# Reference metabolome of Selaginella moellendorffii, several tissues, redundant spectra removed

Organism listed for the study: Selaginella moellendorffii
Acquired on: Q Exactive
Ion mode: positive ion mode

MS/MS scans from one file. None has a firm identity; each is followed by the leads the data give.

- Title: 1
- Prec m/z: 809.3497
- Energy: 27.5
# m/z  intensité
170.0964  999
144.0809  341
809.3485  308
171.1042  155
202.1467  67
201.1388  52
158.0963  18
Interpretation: Small ions: 170.0964 C12H12N+, 144.0809 C10H10N+.

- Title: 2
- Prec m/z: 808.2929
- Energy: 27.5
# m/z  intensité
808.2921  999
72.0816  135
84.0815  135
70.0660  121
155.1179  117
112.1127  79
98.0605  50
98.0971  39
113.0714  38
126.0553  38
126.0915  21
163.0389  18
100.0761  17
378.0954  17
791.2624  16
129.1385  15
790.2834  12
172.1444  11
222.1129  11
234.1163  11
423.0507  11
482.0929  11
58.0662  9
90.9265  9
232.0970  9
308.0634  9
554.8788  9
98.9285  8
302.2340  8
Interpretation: Small ions: 172.1444 C8H18N3O+, 155.1179 C8H15N2O+, 129.1385 C7H17N2+, 126.0915 C7H12NO+, 126.0553 C6H8NO2+, 113.0714 C5H9N2O+, 112.1127 C7H14N+, 100.0761 C5H10NO+, 98.0971 C6H12N+, 98.0605 C5H8NO+, 84.0815 C5H10N+. Often a marker: 84.0815 (lysine or pipecolate immonium); isomers are possible.

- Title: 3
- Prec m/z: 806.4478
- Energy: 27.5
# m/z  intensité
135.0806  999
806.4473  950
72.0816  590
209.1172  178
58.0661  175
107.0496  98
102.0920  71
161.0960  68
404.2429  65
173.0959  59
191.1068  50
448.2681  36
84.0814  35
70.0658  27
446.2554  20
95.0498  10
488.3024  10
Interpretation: Small ions: 161.0960 C11H13O+, 135.0806 C9H11O+, 107.0496 C7H7O+, 102.0920 C5H12NO+.

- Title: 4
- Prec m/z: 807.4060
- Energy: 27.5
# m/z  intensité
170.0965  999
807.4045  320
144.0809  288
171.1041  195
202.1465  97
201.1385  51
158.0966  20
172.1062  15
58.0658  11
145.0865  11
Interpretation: Small ions: 170.0965 C12H12N+, 144.0809 C10H10N+.

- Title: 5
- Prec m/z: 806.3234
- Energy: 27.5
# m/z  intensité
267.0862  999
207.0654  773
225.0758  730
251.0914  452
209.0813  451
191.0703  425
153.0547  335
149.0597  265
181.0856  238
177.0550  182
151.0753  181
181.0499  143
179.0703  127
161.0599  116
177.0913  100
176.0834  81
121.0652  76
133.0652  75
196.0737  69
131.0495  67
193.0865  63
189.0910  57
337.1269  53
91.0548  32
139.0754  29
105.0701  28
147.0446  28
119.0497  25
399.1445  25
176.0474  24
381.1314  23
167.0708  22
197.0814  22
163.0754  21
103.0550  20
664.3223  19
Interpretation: Ion formula probably C39H52NO17+. Estimated probability 0.58.
Peaks: 121.0652 C8H9O+; 131.0495 C9H7O+; 133.0652 C9H9O+; 149.0597 C9H9O2+; 151.0753 C9H11O2+; 153.0547 C8H9O3+; 161.0599 C10H9O2+; 177.0550 C10H9O3+; 177.0913 C11H13O2+; 179.0703 C10H11O3+; 181.0499 C9H9O4+; 181.0856 C10H13O3+; 189.0910 C12H13O2+; 191.0703 C11H11O3+; 193.0865 C11H13O3+; 207.0654 C11H11O4+; 209.0813 C11H13O4+; 225.0758 C11H13O5+; 251.0914 C13H15O5+; 267.0862 C13H15O6+
Candidates for C39H48O17 [M+NH4]+, with the chance of each: COc1cc(C=CC(=O)OCC2OC(OCC3C(CO)Cc4cc(OC)c(O)c(OC)c4C3c3cc(OC)c(O)c(OC)c3)C(O)C(O)C2O)cc(OC)c1O: 0.10; COc1cc(C=CC(=O)OCC2OC(OCC3C(Cc4cc(OC)c(O)c(OC)c4)COC3c3cc(OC)c(O)c(OC)c3)C(O)C(O)C2O)cc(OC)c1O: 0.08; other: 0.82

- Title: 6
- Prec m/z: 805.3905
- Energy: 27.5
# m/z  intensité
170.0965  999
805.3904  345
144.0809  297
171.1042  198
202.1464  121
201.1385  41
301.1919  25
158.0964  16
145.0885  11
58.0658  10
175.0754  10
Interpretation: Small ions: 170.0965 C12H12N+, 144.0809 C10H10N+.

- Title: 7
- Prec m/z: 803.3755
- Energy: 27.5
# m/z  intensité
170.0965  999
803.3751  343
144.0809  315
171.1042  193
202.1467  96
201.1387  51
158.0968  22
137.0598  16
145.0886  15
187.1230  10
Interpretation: Small ions: 170.0965 C12H12N+, 144.0809 C10H10N+.

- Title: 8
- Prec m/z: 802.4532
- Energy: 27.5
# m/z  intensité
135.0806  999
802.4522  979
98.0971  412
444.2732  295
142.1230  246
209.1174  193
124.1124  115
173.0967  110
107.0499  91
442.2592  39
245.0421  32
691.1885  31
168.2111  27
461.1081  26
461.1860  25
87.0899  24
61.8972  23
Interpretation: Small ions: 142.1230 C8H16NO+, 135.0806 C9H11O+, 124.1124 C8H14N+, 107.0499 C7H7O+, 98.0971 C6H12N+.

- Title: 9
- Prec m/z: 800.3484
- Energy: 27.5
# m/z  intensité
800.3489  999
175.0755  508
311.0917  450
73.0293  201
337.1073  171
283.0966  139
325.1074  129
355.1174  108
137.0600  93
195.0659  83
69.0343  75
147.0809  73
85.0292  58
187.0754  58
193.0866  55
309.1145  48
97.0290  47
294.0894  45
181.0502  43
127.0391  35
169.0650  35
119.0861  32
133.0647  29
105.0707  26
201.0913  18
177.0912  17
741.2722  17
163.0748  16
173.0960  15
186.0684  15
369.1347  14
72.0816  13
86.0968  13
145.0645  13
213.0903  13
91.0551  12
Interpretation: Small ions: 127.0391 C6H7O3+, 119.0861 C9H11+, 97.0290 C5H5O2+.

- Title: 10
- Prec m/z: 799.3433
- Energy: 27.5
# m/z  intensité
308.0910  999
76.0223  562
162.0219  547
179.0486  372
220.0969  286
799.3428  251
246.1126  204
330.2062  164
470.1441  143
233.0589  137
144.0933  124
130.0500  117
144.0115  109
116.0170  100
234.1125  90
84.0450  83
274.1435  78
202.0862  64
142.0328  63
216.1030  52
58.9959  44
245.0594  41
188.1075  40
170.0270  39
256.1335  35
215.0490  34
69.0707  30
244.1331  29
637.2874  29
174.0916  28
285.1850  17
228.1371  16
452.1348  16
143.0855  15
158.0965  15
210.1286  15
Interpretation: Small ions: 130.0500 C5H8NO3+, 84.0450 C4H6NO+.

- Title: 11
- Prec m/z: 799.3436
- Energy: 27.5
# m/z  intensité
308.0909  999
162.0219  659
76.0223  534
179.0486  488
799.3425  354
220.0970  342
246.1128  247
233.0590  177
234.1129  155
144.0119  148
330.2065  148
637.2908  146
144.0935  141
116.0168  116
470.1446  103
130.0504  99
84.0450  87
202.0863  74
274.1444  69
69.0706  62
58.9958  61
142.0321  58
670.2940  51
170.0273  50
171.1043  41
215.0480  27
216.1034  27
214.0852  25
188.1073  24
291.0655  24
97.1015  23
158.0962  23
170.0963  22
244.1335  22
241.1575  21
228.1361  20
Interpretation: Precursor loses C6H10O5 to 637.2908. Small ions: 130.0504 C5H8NO3+, 84.0450 C4H6NO+.

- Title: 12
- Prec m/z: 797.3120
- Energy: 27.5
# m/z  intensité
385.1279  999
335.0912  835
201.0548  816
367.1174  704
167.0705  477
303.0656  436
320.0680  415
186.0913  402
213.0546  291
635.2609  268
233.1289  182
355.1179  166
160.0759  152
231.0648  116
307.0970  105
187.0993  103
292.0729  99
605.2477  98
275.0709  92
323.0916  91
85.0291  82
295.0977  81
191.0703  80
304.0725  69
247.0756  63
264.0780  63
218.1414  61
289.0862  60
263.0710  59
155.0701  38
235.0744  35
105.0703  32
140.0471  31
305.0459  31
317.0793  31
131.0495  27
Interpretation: Precursor loses C6H10O5 to 635.2609. Small ions: 85.0291 C4H5O2+.

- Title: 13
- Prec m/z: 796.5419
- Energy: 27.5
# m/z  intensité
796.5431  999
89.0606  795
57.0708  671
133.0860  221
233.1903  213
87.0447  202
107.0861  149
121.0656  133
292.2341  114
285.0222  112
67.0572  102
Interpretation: Likely formula C40H74O14 ([M+NH4]+, ion C40H78NO14+). Estimated probability 0.86.
Peaks: 57.0708 C4H9+; 87.0447 C4H7O2+; 89.0606 C4H9O2+; 107.0861 C8H11+; 121.0656 C8H9O+; 133.0860 C6H13O3+; 233.1903 C16H25O+; 796.5431 C40H78NO14+ (precursor)
Candidates for C40H74O14 [M+NH4]+, with the chance of each: Triton X-100.13, CC(C)(C)CC(C)(C)c1ccc(OCCOCCOCCOCCOCCOCCOCCOCCOCCOCCOCCOCCOCCO)cc1: 0.49; CCCCCCCCc1ccc(OCCOCCOCCOCCOCCOCCOCCOCCOCCOCCOCCOCCOCCO)cc1: 0.20; other: 0.31

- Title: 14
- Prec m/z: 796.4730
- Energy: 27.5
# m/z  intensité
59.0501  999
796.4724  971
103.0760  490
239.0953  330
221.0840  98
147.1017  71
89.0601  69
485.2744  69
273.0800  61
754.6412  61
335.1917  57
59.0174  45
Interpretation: Small ions: 147.1017 C7H15O3+, 103.0760 C5H11O2+, 89.0601 C4H9O2+.

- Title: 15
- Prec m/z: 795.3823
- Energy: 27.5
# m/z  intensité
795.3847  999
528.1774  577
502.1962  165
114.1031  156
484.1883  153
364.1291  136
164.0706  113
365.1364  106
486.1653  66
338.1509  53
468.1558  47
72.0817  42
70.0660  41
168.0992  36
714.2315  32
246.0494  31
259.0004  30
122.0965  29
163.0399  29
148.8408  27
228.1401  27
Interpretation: Small ions: 122.0965 C8H12N+, 114.1031 C5H12N3+.
